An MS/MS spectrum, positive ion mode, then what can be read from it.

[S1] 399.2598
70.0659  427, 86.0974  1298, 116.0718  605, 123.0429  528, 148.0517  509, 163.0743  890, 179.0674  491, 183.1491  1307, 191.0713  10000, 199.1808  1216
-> Best ion formula, uncertain: C19H35N4O5+. A better scan would help confirm this. Eluted at 3.5 min.
Annotated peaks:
199.1808 = C11H23N2O+
191.0713 = C11H11O3+
179.0674 = C5H11N2O5+
148.0517 = C7H6N3O+
116.0718 = C5H10NO2+
86.0974 = C5H12N+
70.0659 = C4H8N+

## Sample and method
Source given for the study: food metagenome
Instrument: maXis
Method: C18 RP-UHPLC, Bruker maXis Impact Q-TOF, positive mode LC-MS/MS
Extract: ethanol
Material: food and beverage
Data set: Global Foodomics dataset 3500
Keywords: food
